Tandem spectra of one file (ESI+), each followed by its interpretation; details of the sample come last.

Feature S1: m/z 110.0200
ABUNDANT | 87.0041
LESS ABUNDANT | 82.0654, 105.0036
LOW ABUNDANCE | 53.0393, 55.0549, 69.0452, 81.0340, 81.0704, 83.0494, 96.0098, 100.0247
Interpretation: Probably not a sample metabolite as such: magnesium adduct ion, MgC2H4N3O+. This scan alone may not settle the call. Confidence 0.90. Retention 1.7 min.

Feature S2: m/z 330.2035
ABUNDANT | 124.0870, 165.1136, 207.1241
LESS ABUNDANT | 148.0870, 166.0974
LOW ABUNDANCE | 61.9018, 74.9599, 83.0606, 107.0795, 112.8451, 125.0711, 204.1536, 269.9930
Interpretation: Formula: undetermined. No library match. Retention 1.9 min.

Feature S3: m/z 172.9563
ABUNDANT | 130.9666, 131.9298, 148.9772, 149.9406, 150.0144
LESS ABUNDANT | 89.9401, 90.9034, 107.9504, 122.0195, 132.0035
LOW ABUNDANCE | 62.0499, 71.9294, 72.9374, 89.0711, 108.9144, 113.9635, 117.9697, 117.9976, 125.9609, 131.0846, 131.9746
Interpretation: Reads as inorganic or metal-containing ion. Confidence 0.80. Retention 2.1 min.

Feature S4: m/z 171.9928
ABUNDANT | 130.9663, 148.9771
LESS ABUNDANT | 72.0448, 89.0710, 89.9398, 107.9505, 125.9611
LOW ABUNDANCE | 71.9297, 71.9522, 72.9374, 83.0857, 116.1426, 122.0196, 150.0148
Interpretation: Reads as inorganic or metal-containing ion. Confidence 0.80. Retention 1.8 min.

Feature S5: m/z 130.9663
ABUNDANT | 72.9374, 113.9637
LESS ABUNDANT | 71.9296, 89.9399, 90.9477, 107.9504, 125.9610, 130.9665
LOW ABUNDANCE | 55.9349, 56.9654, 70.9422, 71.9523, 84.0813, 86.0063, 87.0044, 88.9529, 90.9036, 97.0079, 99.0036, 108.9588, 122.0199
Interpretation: Reads as inorganic or metal-containing ion. Confidence 0.80. Retention 1.8 min.

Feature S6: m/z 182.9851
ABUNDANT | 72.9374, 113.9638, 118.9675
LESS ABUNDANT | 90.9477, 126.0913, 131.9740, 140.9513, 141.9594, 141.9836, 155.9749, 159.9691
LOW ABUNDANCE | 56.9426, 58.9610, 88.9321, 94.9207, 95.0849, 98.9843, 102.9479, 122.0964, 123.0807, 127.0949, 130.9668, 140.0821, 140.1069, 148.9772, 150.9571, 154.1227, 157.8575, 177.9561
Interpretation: Reads as inorganic or metal-containing ion. Confidence 0.80. Retention 2.1 min.

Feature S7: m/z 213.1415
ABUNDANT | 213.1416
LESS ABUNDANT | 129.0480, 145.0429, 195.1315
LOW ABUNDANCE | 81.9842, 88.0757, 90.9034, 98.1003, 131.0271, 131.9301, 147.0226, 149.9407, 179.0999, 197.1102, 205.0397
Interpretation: Precursor loses H2O to 195.1315. Formula: undetermined. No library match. Retention 2.1 min.

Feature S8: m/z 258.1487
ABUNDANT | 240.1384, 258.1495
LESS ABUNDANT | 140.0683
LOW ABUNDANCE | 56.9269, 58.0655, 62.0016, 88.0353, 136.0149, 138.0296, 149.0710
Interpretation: Ion formula probably C16H20NO2+. Confidence 0.80. Retention 2.1 min.
Ranked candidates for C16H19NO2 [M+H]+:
- CC1OC(=O)C2CCC3c4ccccc4CCN3C12, p=12%
- not listed, p=88%
Peak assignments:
- 58.0655 C3H8N+
- 62.0016 C4N+ loss of C12H20O2
- 240.1384 C16H18NO+ loss of H2O
- 258.1495 precursor

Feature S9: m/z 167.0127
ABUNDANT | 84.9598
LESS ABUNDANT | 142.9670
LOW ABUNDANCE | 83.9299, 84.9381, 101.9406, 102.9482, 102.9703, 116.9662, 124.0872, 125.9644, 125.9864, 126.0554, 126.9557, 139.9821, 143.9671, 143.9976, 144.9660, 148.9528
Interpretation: Reads as inorganic or metal-containing ion. Confidence 0.80. Retention 1.6 min.

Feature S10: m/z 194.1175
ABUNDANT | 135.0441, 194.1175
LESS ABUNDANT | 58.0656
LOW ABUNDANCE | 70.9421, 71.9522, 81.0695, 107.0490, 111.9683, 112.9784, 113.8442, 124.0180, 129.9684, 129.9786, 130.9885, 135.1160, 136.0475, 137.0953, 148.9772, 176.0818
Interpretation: Tentatively (4-carboxyphenyl)methyl-trimethylazanium, C[N+](C)(C)Cc1ccc(C(=O)O)cc1 or a related isomer (C11H16NO2, [M]+). Confidence 0.51. Retention 2.1 min.
Ranked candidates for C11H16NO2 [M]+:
- (4-carboxyphenyl)methyl-trimethylazanium, C[N+](C)(C)Cc1ccc(C(=O)O)cc1, p=29%
- (3-carboxyphenyl)methyl-trimethylazanium, C[N+](C)(C)Cc1cccc(C(=O)O)c1, p=3%
- not listed, p=68%
Peak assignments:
- 58.0656 C3H8N+ loss of C8H8O2
- 107.0490 C7H7O+ loss of C4H9NO
- 135.0441 C8H7O2+ loss of C3H9N
- 194.1175 precursor

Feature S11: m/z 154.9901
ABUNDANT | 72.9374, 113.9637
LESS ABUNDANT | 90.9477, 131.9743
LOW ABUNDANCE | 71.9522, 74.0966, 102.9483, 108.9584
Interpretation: Reads as inorganic or metal-containing ion. Confidence 0.80. Retention 1.7 min.

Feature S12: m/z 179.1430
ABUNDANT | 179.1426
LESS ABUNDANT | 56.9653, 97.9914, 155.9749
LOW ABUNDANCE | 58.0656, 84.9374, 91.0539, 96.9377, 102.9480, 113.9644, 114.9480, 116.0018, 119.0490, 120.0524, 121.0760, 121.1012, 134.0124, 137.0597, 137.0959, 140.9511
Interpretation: Ion formula probably C12H19O+. The call may need more than this one scan. Retention 1.9 min.

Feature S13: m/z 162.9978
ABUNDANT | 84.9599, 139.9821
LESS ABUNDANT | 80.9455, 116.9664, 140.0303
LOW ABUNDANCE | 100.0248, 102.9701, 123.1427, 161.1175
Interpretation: Reads as inorganic or metal-containing ion. Confidence 0.80. Retention 1.7 min.

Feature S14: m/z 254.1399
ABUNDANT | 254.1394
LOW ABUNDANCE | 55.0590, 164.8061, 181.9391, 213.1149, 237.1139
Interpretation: Composition C14H16N5+; not identified further. This scan alone may not settle the call. Retention 1.9 min.

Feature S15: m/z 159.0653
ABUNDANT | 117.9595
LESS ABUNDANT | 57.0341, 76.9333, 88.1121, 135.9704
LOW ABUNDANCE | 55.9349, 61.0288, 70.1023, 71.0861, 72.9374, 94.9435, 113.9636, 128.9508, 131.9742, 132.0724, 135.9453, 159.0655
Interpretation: C7H11O4+; most likely C7H10O4 as [M+H]+. No structure assigned. Retention 2.1 min.

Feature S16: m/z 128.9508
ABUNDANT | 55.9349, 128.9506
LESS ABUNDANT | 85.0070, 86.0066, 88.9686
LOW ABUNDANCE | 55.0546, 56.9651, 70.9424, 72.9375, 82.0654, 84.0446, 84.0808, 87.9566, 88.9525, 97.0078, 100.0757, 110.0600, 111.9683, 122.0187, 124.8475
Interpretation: Reads as inorganic or metal-containing ion. Confidence 0.80. Retention 2.0 min.

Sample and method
Instrument: Q Exactive
Run type: blank
Method: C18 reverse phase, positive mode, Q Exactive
Title: ONR Primary - Stool
Keywords: sleep, GNPS, ONR, Stool, Metabolomics
